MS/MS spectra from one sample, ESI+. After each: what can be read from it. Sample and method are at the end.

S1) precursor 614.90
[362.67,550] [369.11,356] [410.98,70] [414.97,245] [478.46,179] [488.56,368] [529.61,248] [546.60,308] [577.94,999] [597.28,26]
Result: Likely inorganic or metal-containing ion. (p = 0.65). Eluted at 831 s.

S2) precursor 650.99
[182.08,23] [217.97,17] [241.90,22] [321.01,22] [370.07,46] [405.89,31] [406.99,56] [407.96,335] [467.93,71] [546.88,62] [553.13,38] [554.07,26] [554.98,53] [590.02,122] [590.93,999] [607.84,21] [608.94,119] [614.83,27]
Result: Likely inorganic or metal-containing ion. (p = 0.65). Eluted at 742 s.

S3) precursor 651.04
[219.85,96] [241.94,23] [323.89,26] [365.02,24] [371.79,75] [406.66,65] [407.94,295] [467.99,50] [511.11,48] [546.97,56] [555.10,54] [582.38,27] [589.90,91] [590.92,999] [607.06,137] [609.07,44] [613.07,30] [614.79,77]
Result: Likely inorganic or metal-containing ion. (p = 0.65). Eluted at 748 s.

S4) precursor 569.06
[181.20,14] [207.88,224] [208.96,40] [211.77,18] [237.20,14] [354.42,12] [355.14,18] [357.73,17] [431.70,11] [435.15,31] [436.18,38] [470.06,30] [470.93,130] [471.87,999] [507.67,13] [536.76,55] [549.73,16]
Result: Likely inorganic or metal-containing ion. (p = 0.65). Eluted at 780 s.

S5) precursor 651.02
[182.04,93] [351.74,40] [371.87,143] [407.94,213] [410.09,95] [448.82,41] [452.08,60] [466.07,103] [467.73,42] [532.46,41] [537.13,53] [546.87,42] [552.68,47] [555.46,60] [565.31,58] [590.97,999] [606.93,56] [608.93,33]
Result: Likely inorganic or metal-containing ion. (p = 0.65). Eluted at 753 s.

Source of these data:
Sample origin: Moorea producens
Material: crude extract of filaments
Strain: JHB
Medium: SW-BG11
Treatment: none (control medium)
Method: LCQ Advantage, LC-MS
Extract: dichloromethane/methanol 2:1, dissolved in acetonitrile
Title: Moorea producens JHB Metabolome
Repository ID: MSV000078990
